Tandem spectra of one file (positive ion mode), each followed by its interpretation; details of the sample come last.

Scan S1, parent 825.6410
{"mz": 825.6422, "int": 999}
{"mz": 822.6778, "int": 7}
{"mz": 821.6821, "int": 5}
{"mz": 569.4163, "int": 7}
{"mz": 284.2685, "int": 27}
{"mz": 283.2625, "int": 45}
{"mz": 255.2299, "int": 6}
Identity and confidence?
Ion formula probably C46H90NaO10+. Estimated probability 0.57. RT 9.5 min.
Structure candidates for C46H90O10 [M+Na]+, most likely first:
  CCCCCCCCCCCCCCCC(=O)OCCOCCOCCOCCOCCOCCOCCOC(=O)CCCCCCCCCCCCCCC 0.54
  something else 0.46
Assigned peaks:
  255.2299 C16H31O2+
  283.2625 C18H35O2+
  825.6422 precursor

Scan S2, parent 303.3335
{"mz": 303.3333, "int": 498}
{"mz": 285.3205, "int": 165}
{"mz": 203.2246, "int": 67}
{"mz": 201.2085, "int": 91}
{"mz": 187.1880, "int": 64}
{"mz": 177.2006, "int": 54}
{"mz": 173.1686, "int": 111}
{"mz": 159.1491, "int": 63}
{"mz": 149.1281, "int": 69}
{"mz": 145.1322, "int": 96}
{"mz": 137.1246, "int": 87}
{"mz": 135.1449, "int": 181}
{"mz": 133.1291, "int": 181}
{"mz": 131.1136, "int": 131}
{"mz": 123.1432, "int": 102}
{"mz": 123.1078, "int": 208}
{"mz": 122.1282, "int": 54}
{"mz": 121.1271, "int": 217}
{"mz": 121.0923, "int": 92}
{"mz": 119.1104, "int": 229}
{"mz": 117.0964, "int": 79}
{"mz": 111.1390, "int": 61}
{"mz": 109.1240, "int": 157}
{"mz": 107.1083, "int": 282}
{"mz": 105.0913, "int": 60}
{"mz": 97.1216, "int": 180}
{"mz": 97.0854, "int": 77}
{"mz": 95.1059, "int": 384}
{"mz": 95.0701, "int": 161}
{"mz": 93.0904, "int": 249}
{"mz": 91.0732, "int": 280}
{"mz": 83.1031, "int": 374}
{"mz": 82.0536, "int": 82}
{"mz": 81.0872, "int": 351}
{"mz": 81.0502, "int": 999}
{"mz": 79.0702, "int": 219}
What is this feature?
No confident match or formula. RT 5.9 min.

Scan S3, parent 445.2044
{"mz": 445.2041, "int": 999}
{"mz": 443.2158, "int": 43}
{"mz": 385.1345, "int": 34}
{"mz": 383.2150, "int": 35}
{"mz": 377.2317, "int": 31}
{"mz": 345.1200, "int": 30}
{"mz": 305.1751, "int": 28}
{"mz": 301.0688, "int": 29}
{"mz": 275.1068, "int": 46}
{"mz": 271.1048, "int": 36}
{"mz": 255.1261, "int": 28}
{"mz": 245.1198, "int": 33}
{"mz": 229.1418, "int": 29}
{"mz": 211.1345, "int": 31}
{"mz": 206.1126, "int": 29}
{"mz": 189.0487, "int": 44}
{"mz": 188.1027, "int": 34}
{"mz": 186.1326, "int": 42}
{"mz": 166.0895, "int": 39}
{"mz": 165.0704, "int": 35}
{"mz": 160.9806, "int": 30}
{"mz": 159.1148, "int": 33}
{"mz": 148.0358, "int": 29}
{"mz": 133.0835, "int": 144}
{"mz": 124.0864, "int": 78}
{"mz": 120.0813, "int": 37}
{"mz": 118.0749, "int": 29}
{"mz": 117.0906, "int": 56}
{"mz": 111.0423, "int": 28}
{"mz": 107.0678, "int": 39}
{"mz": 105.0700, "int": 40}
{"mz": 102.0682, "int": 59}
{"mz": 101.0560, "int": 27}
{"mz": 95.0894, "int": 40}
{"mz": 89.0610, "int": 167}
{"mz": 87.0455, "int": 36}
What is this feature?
Low-mass fragments fit 124.0864 C6H10N3+, 120.0813 C8H10N+, 105.0700 C8H9+. Possible markers: 120.0813 (phenylalanine immonium). RT 2.7 min.

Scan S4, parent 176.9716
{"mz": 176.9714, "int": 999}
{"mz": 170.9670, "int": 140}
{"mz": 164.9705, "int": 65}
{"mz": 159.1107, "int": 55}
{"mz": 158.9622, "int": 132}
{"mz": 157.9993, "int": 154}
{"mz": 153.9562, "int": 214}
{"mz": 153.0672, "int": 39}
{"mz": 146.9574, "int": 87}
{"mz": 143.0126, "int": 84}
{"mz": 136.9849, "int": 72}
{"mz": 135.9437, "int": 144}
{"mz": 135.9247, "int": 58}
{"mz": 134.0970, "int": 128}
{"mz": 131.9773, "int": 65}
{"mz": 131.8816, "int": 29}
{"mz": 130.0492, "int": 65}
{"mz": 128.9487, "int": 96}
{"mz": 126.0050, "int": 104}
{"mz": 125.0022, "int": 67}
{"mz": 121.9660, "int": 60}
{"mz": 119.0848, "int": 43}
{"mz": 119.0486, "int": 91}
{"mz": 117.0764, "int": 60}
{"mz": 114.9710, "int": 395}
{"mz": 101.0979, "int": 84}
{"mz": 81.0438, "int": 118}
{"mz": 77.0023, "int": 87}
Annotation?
Ion formula probably CH7O6P2+. RT 1.8 min.

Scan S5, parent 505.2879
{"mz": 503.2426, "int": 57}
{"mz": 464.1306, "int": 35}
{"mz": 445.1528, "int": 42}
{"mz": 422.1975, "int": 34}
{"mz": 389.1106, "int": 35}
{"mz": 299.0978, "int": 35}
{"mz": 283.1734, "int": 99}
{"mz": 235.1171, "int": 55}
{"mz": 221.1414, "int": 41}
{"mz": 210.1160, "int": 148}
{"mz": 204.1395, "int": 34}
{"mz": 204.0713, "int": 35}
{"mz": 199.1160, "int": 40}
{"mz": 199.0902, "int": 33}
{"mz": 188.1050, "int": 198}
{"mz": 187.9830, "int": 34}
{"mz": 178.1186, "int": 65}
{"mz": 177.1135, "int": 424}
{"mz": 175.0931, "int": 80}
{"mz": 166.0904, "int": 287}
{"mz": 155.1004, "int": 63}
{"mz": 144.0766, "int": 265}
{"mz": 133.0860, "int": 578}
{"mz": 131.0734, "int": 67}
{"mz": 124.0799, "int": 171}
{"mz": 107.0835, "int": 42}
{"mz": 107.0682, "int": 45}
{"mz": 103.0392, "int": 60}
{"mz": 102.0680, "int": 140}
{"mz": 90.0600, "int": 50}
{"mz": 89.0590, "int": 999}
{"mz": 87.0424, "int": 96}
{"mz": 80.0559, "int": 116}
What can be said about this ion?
Low-mass fragments fit 103.0392 C4H7O3+, 89.0590 C4H9O2+. Possible markers: 89.0590 (polyethylene glycol unit). RT 2.6 min.

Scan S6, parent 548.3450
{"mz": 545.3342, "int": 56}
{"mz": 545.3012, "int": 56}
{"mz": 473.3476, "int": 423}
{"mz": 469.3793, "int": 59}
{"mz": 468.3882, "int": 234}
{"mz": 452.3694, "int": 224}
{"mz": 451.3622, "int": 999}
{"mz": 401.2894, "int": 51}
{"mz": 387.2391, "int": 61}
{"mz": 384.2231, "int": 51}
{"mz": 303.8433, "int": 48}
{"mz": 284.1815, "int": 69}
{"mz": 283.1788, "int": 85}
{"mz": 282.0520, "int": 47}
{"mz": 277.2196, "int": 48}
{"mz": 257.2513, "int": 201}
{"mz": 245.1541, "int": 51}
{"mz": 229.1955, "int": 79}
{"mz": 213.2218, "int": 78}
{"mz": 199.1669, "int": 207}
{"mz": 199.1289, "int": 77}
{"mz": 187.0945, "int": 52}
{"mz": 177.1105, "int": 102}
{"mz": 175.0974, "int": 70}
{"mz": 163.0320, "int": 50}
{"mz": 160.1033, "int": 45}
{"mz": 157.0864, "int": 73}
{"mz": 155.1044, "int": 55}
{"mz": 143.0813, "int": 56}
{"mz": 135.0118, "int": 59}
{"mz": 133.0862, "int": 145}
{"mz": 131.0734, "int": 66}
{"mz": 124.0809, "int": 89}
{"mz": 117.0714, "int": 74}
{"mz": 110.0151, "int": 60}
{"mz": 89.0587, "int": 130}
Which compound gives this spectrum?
Losses from the precursor: SO3 to 468.3882. Low-mass fragments fit 157.0864 C8H13O3+, 143.0813 C6H11N2O2+, 133.0862 C6H13O3+, 89.0587 C4H9O2+. RT 3.7 min.

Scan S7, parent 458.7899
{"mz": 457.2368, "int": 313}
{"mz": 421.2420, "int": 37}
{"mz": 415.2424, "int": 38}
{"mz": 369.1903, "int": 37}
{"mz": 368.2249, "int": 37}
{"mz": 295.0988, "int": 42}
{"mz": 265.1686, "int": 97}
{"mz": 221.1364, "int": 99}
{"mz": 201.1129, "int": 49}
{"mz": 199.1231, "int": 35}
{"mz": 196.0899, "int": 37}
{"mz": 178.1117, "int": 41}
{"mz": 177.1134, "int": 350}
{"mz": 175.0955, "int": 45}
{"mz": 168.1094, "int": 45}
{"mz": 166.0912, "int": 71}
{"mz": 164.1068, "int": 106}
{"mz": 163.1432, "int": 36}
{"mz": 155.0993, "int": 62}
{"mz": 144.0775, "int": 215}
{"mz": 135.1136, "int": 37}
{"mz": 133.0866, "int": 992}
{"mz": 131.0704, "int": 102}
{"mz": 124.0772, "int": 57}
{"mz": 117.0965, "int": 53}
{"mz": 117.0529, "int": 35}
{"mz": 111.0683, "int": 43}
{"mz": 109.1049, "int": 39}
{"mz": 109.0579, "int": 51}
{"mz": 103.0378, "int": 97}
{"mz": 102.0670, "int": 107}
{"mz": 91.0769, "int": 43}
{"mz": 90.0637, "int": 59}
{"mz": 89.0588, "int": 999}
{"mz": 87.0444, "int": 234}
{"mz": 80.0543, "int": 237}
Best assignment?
Low-mass fragments fit 133.0866 C6H13O3+, 131.0704 C6H11O3+, 103.0378 C4H7O3+, 89.0588 C4H9O2+, 87.0444 C4H7O2+. Possible markers: 133.0866 (polyethylene glycol unit), 89.0588 (polyethylene glycol unit). RT 2.5 min.

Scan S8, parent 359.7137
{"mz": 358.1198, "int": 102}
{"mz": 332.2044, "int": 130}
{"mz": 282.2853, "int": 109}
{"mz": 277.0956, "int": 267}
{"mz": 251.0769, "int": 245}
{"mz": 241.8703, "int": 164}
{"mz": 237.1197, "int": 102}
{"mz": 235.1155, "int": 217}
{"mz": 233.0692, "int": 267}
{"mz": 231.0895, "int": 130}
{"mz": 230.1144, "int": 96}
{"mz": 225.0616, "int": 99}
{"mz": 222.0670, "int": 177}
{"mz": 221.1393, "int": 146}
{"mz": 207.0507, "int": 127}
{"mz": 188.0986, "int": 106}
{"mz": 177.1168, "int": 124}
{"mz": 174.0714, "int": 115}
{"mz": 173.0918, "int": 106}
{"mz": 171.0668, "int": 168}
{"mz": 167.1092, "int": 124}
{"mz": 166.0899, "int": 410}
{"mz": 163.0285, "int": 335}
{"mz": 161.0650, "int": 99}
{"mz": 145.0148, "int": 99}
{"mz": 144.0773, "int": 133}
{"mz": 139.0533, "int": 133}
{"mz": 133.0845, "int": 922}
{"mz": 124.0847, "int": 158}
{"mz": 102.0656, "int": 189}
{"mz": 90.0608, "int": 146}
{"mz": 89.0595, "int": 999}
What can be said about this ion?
Low-mass fragments fit 102.0656 C3H8N3O+, 89.0595 C4H9O2+. Possible markers: 89.0595 (polyethylene glycol unit). RT 2.4 min.

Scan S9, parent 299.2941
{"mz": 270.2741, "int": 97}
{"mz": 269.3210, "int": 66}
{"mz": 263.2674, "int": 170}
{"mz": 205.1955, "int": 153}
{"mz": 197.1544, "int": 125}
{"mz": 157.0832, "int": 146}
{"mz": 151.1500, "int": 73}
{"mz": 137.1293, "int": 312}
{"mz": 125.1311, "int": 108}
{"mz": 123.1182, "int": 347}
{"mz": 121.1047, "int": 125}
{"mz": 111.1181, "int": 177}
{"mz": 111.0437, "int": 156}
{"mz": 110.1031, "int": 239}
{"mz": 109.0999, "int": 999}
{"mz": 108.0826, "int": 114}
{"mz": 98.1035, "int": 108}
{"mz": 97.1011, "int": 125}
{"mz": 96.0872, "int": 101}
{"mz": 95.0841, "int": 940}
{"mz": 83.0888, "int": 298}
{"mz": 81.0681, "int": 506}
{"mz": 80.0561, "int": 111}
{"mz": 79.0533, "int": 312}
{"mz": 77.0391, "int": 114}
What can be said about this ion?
Ion formula C19H39O2+; adduct and structure open. This scan alone may not settle the call. RT 5.5 min.

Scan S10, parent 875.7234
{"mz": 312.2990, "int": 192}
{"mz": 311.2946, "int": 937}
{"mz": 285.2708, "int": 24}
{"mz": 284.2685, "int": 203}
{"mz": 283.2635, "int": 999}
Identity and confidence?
[M+H]+ of C50H98O11; a weak lead is CCCCCCCCCCCCCCCCCC(=O)OCCOCCOCCOCCOCCOCCOCCOCCOC(=O)CCCCCCCCCCCCCCC or something close to it. Estimated probability 0.51. RT 9.9 min.
Structure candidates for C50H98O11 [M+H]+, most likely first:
  CCCCCCCCCCCCCCCCCC(=O)OCCOCCOCCOCCOCCOCCOCCOCCOC(=O)CCCCCCCCCCCCCCC 0.40
  something else 0.60
Assigned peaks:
  283.2635 C18H35O2+
  311.2946 C20H39O2+

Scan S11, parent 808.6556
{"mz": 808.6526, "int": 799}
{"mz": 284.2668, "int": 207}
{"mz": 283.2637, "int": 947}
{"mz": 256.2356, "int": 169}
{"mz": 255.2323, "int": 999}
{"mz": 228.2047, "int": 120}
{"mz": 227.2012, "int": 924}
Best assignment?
Likely formula C44H86O11 ([M+NH4]+, ion C44H90NO11+). This scan alone may not settle the call. Estimated probability 0.80. RT 8.4 min.
Structure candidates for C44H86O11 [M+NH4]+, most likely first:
  CCCCCCCCCCCCCCCC(=O)OCCOCCOCCOCCOCCOCCOCCOCCOC(=O)CCCCCCCCCCC 0.45
  CCCCCCCCCCCCCCCCCC(=O)OCCOCCOCCOCCOCCOCCOCCOCCOC(=O)CCCCCCCCC 0.03
  something else 0.52
Assigned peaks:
  227.2012 C14H27O2+
  255.2323 C16H31O2+
  283.2637 C18H35O2+
  808.6526 precursor

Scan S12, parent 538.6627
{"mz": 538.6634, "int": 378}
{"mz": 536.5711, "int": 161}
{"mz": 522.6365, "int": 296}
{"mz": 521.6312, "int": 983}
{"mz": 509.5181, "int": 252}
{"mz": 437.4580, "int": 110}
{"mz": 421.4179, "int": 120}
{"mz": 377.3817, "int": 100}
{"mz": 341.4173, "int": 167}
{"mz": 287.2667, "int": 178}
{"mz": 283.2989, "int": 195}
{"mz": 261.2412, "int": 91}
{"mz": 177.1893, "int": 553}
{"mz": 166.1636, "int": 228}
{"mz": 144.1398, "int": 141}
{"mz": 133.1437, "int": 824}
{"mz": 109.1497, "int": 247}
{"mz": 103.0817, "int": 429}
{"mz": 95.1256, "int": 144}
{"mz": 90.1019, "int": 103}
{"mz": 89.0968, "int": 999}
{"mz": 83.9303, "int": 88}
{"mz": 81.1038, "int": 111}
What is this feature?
Low-mass fragments fit 133.1437 C5H17N4+, 89.0968 C5H13O+. RT 5.9 min.

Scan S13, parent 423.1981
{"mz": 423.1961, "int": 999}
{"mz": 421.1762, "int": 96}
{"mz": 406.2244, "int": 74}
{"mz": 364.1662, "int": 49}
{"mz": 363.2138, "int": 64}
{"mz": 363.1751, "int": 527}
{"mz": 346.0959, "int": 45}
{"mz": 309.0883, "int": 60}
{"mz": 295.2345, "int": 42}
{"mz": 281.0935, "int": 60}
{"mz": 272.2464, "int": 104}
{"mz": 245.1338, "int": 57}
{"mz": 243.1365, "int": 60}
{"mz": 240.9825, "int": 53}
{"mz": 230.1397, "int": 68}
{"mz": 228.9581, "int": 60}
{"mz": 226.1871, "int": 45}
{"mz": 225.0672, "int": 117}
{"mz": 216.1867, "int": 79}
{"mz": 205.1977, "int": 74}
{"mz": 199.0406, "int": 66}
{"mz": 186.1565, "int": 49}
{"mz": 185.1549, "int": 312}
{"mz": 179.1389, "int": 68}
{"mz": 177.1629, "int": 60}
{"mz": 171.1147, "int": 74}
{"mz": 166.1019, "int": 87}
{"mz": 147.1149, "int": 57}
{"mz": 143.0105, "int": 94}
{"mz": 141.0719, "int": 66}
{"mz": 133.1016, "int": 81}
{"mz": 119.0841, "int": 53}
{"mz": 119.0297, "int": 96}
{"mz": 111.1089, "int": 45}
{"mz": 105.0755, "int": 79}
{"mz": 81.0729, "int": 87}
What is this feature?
Ion formula probably C20H32NaO8+. RT 3.6 min.

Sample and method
Species: Homo sapiens
Acquired on: maXis
Sample: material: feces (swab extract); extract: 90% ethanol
Study: AMG 500 09202016
Accession: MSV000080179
